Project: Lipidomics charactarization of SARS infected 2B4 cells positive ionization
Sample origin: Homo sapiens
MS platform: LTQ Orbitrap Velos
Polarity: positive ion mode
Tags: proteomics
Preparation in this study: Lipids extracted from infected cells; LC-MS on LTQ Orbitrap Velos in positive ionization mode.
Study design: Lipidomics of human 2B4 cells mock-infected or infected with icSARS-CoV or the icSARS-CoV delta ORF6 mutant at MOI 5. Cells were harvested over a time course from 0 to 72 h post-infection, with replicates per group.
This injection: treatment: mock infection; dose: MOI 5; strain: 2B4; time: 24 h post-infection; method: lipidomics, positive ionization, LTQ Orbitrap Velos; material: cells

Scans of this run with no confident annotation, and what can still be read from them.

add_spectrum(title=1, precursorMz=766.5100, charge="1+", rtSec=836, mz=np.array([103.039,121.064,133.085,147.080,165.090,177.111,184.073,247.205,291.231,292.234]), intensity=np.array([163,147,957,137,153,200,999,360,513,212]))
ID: Small ions: 133.085 C6H13O3+, 121.064 C8H9O+, 103.039 C4H7O3+.

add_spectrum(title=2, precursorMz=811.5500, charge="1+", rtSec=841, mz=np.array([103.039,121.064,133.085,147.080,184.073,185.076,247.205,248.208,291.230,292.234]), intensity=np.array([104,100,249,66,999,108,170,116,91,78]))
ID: Small ions: 133.085 C6H13O3+, 121.064 C8H9O+, 103.039 C4H7O3+.

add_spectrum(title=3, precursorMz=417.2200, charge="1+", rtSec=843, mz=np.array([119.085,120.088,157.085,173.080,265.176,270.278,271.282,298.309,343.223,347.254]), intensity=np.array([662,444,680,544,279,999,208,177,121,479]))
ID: Small ions: 157.085 C8H13O3+, 119.085 C9H11+.

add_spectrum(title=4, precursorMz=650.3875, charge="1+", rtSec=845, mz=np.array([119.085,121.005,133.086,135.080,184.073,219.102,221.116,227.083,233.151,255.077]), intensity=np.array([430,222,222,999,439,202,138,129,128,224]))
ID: Small ions: 135.080 C9H11O+, 133.086 C6H13O3+, 119.085 C9H11+.

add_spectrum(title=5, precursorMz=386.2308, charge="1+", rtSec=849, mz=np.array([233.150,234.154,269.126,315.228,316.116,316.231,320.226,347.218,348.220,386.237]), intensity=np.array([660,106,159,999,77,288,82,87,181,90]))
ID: Ion formula probably C23H32NO4+. This scan alone may not settle the call. Some main peaks are unassigned, so the spectrum may be mixed.

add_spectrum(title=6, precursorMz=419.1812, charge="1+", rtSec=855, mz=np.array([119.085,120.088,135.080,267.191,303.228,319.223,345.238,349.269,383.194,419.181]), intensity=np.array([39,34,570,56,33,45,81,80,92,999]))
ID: Ion formula probably C24H28NaO5+. Confidence 0.69.
Annotated peaks: m/z 119.085 C9H11+; m/z 135.080 C9H11O+; m/z 419.181 precursor
Structure candidates for C24H28O5 [M+Na]+, most likely first: C#CCOCC(O)COc1ccc(C(C)(C)c2ccc(OCC3CO3)cc2)cc1 0.49; not listed 0.51

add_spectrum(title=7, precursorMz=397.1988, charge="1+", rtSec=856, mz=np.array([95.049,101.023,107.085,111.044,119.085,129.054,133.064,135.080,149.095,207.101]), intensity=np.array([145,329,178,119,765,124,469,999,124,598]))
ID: Ion formula probably C24H29O5+. Confidence 0.58.
Annotated peaks: m/z 95.049 C6H7O+; m/z 101.023 C4H5O3+; m/z 107.085 C8H11+; m/z 111.044 C6H7O2+; m/z 119.085 C9H11+; m/z 129.054 C6H9O3+; m/z 133.064 C9H9O+; m/z 135.080 C9H11O+; m/z 149.095 C10H13O+; m/z 207.101 C12H15O3+
Structure candidates for C24H30O6 [M+H-H2O]+, most likely first: Dimethyldibenzylidene sorbitol, Cc1ccc(C2OC3COC(c4ccc(C)c(C)c4)OC3C(C(O)CO)O2)cc1C 0.10; Cc1cc(C)cc(C2OC3COC(c4cc(C)cc(C)c4)OC3C(C(O)CO)O2)c1 0.03; not listed 0.87

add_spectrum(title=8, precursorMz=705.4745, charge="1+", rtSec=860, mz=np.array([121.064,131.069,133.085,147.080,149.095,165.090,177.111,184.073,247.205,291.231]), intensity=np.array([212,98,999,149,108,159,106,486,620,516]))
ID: Candidate ion formulas, none certain: C37H69O12+ (score 0.69, explains 90%). The first would be C37H68O12 as [M+H]+. Assuming C37H69O12+: fragment formulas: 291.231 C19H31O2+, 247.205 C17H27O+, 177.111 C8H17O4+, 165.090 C10H13O2+, 149.095 C10H13O+, 147.080 C10H11O+, 133.085 C6H13O3+, 131.069 C6H11O3+, 121.064 C8H9O+.

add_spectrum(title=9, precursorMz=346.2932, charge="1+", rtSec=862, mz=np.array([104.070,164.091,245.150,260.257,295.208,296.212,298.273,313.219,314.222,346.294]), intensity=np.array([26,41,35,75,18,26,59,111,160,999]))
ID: Ion formula probably C19H40NO4+. This scan alone may not settle the call.

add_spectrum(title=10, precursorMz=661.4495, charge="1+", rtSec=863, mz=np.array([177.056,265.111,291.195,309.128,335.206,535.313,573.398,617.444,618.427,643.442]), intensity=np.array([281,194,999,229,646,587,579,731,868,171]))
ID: Ion formula probably C35H65O11+. This scan alone may not settle the call.

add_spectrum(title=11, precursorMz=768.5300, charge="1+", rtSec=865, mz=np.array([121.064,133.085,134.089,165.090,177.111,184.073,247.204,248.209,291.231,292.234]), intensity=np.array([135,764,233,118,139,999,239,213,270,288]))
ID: Small ions: 133.085 C6H13O3+, 121.064 C8H9O+.

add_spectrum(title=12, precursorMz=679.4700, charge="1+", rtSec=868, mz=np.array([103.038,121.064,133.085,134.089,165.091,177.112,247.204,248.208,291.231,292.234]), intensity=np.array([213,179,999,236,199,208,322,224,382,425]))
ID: Small ions: 133.085 C6H13O3+, 103.038 C4H7O3+.

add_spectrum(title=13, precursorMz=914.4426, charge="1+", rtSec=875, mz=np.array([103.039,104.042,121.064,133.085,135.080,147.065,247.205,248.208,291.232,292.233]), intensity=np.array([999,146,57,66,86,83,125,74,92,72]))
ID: Small ions: 133.085 C6H13O3+, 103.039 C4H7O3+.

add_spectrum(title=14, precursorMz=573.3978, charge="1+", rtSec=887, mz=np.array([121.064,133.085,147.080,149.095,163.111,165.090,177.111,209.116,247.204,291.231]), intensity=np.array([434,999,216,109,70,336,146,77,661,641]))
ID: Tentatively CCCCCCCCCc1ccc(OCCOCCOCCOCCOCCOCCOCCOCCO)cc1 (C31H56O9, [M+H]+). Likely class: Phenol ethers. Confidence 0.54.
Annotated peaks: m/z 121.064 C8H9O+; m/z 147.080 C10H11O+; m/z 149.095 C10H13O+; m/z 163.111 C11H15O+; m/z 165.090 C10H13O2+; m/z 209.116 C12H17O3+; m/z 247.204 C17H27O+; m/z 291.231 C19H31O2+
Structure candidates for C31H56O9 [M+H]+, most likely first: CCCCCCCCCc1ccc(OCCOCCOCCOCCOCCOCCOCCOCCO)cc1 0.54; CCCCCCC(C)(C)c1ccc(OCCOCCOCCOCCOCCOCCOCCOCCO)cc1 0.03; CCC(C)CCC(CC)c1ccc(OCCOCCOCCOCCOCCOCCOCCOCCO)cc1 0.03; not listed 0.40

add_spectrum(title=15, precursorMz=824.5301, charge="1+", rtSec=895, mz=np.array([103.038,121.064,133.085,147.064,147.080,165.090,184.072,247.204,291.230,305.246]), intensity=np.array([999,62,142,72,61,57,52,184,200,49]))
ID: Tentatively CCCCCCCCCc1ccc(OCCOCCOCCOCCOCCOCCOCCOCCOCCOCCOCCOCCOCC(=O)O)cc1 (C41H74O15, [M+NH4]+). Confidence 0.67.
Annotated peaks: m/z 103.038 C4H7O3+; m/z 121.064 C8H9O+; m/z 133.085 C6H13O3+; m/z 147.064 C6H11O4+; m/z 147.080 C10H11O+; m/z 165.090 C10H13O2+; m/z 247.204 C17H27O+; m/z 291.230 C19H31O2+; m/z 305.246 C20H33O2+
Structure candidates for C41H74O15 [M+NH4]+, most likely first: CCCCCCCCCc1ccc(OCCOCCOCCOCCOCCOCCOCCOCCOCCOCCOCCOCCOCC(=O)O)cc1 0.67; CCC(C)CCC(CC)c1ccc(OCCOCCOCCOCCOCCOCCOCCOCCOCCOCCOCCOCCOCC(=O)O)cc1 0.07; not listed 0.26

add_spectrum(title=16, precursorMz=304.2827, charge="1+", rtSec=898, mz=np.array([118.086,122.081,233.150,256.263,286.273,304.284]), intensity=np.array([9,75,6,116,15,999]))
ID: Tentatively N,N-bis(2-hydroxyethyl)tridecan-1-amine oxide, CCCCCCCCCCCCC[N+]([O-])(CCO)CCO or a related isomer (C17H37NO3, [M+H]+). Likely class: Organonitrogen compounds. Confidence 0.52.
Annotated peaks: m/z 118.086 C5H12NO2+; m/z 122.081 C4H12NO3+; m/z 256.263 C16H34NO+ loss of CH4O2; m/z 286.273 C17H36NO2+ loss of H2O; m/z 304.284 precursor
Structure candidates for C17H37NO3 [M+H]+, most likely first: N,N-bis(2-hydroxyethyl)tridecan-1-amine oxide, CCCCCCCCCCCCC[N+]([O-])(CCO)CCO 0.39; not listed 0.61

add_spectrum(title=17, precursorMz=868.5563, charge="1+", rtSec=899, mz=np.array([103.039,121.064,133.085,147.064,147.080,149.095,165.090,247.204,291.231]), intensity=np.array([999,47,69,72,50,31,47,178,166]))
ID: [M+NH4]+ of C43H78O16, probably CCCCCCCCCc1ccc(OCCOCCOCCOCCOCCOCCOCCOCCOCCOCCOCCOCCOCCOCC(=O)O)cc1. Confidence 0.75.
Annotated peaks: m/z 103.039 C4H7O3+ (*CCOCC(=O)O); m/z 121.064 C8H9O+; m/z 133.085 C6H13O3+; m/z 147.064 C6H11O4+ (*CCOCCOCC(=O)O); m/z 147.080 C10H11O+; m/z 165.090 C10H13O2+; m/z 247.204 C17H27O+ (*CCOc1ccc(CCCCCCCCC)cc1); m/z 291.231 C19H31O2+ (*CCOCCOc1ccc(CCCCCCCCC)cc1)
Structure candidates for C43H78O16 [M+NH4]+, most likely first: CCCCCCCCCc1ccc(OCCOCCOCCOCCOCCOCCOCCOCCOCCOCCOCCOCCOCCOCC(=O)O)cc1 0.75; CCC(C)CCC(CC)c1ccc(OCCOCCOCCOCCOCCOCCOCCOCCOCCOCCOCCOCCOCCOCC(=O)O)cc1 0.05; not listed 0.20

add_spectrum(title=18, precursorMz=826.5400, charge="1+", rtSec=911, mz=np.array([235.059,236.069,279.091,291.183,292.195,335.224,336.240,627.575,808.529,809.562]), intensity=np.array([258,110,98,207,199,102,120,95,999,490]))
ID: Ion formula probably C41H78NO15+. The selected precursor is its M+2 isotope peak.

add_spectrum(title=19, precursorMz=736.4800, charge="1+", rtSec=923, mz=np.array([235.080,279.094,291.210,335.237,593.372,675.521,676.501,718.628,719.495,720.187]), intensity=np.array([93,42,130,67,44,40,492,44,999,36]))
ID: Composition C37H70NO13+; not identified further. This scan alone may not settle the call. Some main peaks are unassigned, so the spectrum may be mixed.

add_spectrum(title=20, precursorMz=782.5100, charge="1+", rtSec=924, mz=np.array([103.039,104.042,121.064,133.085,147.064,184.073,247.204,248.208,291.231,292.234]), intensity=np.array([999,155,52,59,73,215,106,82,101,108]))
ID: Small ions: 133.085 C6H13O3+, 121.064 C8H9O+, 103.039 C4H7O3+.

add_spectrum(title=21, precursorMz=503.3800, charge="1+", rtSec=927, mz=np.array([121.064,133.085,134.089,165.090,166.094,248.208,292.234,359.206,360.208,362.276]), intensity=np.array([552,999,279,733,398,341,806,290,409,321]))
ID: Ion formula probably C30H51N2O4+. This scan alone may not settle the call. Confidence 0.61.
Annotated peaks: m/z 121.064 C8H9O+; m/z 165.090 C10H13O2+

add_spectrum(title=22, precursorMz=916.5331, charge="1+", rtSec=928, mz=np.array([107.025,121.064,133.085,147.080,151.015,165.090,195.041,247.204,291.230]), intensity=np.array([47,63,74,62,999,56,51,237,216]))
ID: Small ions: 133.085 C6H13O3+, 121.064 C8H9O+.

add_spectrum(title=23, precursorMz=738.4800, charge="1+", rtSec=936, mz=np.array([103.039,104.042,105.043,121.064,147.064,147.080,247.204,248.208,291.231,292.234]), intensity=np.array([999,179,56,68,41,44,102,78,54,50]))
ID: Small ions: 121.064 C8H9O+, 103.039 C4H7O3+.

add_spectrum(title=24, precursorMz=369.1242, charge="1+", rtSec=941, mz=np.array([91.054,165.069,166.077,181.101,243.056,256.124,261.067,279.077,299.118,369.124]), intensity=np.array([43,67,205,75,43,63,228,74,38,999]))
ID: C21H22O4P+; most likely C21H21O4P as [M+H]+. No structure assigned. Likely class: Organic phosphoric acids and derivatives. Confidence 0.96.
Annotated peaks: m/z 91.054 C7H7+; m/z 165.069 C13H9+; m/z 166.077 C13H10+•; m/z 181.101 C14H13+; m/z 256.124 C20H16+•; m/z 261.067 C14H14O3P+; m/z 279.077 C14H16O4P+ loss of C7H6; m/z 369.124 precursor
Structure candidates for C21H21O4P [M+H]+, most likely first: Tri-o-tolyl phosphate, Cc1ccccc1OP(=O)(Oc1ccccc1C)Oc1ccccc1C 0.21; Tris(4-methylphenyl) phosphate, Cc1ccc(OP(=O)(Oc2ccc(C)cc2)Oc2ccc(C)cc2)cc1 0.15; Tri-m-Tolyl Phosphate, Cc1cccc(OP(=O)(Oc2cccc(C)c2)Oc2cccc(C)c2)c1 0.11; Cc1ccc(OP(=O)(Oc2cccc(C)c2)Oc2cccc(C)c2)cc1 0.03; not listed 0.50

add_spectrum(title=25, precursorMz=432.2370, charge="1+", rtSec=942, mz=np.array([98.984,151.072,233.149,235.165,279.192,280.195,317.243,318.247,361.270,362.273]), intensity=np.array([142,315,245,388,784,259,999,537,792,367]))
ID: Ion formula probably C24H34NO6+. This scan alone may not settle the call. Some main peaks are unassigned, so the spectrum may be mixed.

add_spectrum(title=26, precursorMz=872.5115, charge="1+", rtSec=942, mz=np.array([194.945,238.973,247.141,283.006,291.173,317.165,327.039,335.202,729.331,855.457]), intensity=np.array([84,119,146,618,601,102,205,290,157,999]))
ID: Ion formula probably C48H74NO13+. This scan alone may not settle the call.

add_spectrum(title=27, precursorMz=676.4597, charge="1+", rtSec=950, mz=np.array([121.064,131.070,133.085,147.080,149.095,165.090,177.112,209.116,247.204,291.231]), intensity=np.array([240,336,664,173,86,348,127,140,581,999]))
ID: Tentatively CCCCCCCCCc1ccc(OCCOCCOCCOCCOCCOCCOCCOCCOCCOCC=O)cc1 or a related isomer (C35H62O11, [M+NH4]+). Likely class: Phenol ethers. Confidence 0.52.
Annotated peaks: m/z 121.064 C8H9O+; m/z 131.070 C6H11O3+; m/z 133.085 C6H13O3+; m/z 147.080 C10H11O+; m/z 149.095 C10H13O+; m/z 165.090 C10H13O2+; m/z 177.112 C8H17O4+; m/z 209.116 C12H17O3+; m/z 247.204 C17H27O+; m/z 291.231 C19H31O2+
Structure candidates for C35H62O11 [M+NH4]+, most likely first: CCCCCCCCCc1ccc(OCCOCCOCCOCCOCCOCCOCCOCCOCCC(=O)OC)cc1 0.30; CCCCCCCCCc1ccc(OCCOCCOCCOCCOCCOCCOCCOCCOCCOC(C)=O)cc1 0.16; CCCCCCCCCc1ccc(OCCOCCOCCOCCOCCOCCOCCOCCOCCOCC=O)cc1 0.05; not listed 0.49

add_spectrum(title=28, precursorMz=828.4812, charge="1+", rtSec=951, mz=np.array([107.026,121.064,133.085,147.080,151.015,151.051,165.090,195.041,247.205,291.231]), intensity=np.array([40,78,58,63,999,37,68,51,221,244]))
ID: Small ions: 133.085 C6H13O3+, 121.064 C8H9O+.

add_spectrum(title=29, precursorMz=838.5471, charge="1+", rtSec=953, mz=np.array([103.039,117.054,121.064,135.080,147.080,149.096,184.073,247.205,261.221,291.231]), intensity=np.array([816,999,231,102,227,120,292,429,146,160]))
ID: Tentatively CCCCCCCCCc1ccc(OCCOCCOCCOCCOCCOCCOCCOCCOCCOCCOCCOCCOCC(=O)OC)cc1 or a related isomer (C42H76O15, [M+NH4]+). Confidence 0.52.
Annotated peaks: m/z 103.039 C4H7O3+; m/z 117.054 C5H9O3+; m/z 121.064 C8H9O+; m/z 135.080 C9H11O+; m/z 147.080 C10H11O+; m/z 149.096 C10H13O+; m/z 184.073 C9H12O4+•; m/z 247.205 C17H27O+; m/z 261.221 C18H29O+; m/z 291.231 C19H31O2+
Structure candidates for C42H76O15 [M+NH4]+, most likely first: CCCCCCCCCc1ccc(OCCOCCOCCOCCOCCOCCOCCOCCOCCOCCOCCOCCOCC(=O)OC)cc1 0.38; CCCCCCCCCc1ccc(OCCOCCOCCOCCOCCOCCOCCOCCOCCOCCOCCOCCOCCC(=O)O)cc1 0.18; not listed 0.44

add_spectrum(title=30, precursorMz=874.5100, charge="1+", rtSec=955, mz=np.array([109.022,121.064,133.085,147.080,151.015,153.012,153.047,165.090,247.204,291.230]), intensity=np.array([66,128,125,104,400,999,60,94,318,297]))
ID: Small ions: 133.085 C6H13O3+, 121.064 C8H9O+.
